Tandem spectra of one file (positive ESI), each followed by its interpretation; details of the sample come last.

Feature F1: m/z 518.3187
184.0711 999 C5H15NO4P+
518.3210 146 precursor
104.1055 136 C5H14NO+
500.3057 67
185.0747 59
86.0970 57 C5H12N+
258.1068 23
335.2558 21
124.9925 21
479.2084 21
146.9844 20
ID: Ion C26H49NO7P+, likely [M+H]+ of C26H48NO7P; structure open. Likely class: Glycerophospholipids. Confidence 0.88. Retention time: 391 s.

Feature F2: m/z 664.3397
361.2705 999 C23H37O3+
622.0255 924
362.2692 260 C22H36NO3+
220.0342 163
623.0344 112
188.0901 100 C8H14NO4+
203.1782 98 C15H23+
286.0612 78
363.2779 68
119.0823 63
539.9860 61
268.0547 52
294.0758 49
ID: Tentative composition C31H55NO12P+. This scan alone may not settle the call. Confidence 0.74. Retention time: 394 s.
Ranked candidates for C31H54NO12P [M+H]+: 0.09 CCCCCC=CCC=CCC=CCC=CCCCC(=O)OC(CO)COP(=O)(O)OCCNCC1(O)OCC(O)C(O)C1O (in silico); 0.03 CCCCCC=CCC=CCC=CCC=CCCCC(=O)OCC(O)COP(=O)(O)OCCNCC1(O)OCC(O)C(O)C1O (in silico); 0.88 something else

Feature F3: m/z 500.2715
359.2539 999 C23H35O3+
360.2580 247
131.0843 215 C10H11+
119.0833 210
129.0536 195 C6H9O3+
91.0550 169 C7H7+
145.0968 163
328.2616 161 C22H34NO+
133.0990 156 C10H13+
147.1172 141 C11H15+
159.1155 118 C12H15+
107.0846 109 C8H11+
135.1135 96
95.0840 93 C7H11+
121.0964 80
201.1612 73 C15H21+
117.0676 69
361.2675 68
173.1321 62 C13H17+
157.0951 61
143.0807 59
156.0840 57
79.0531 56 C6H7+
93.0659 48
ID: Tentatively the lipid LPE 20:5 (C25H42NO7P, [M+H]+). Confidence 0.68. Retention time: 386 s.

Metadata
Source given for the study: food metagenome
Instrument: maXis
Setting: solid material, frozen
Extract: ethanol-water (19:1)
Material: Pork_bacon_smoked_or_cured_cooked
Method: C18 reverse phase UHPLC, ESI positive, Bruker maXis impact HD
Dataset: GFOP - Food - Beverage - Data set 1
Keywords: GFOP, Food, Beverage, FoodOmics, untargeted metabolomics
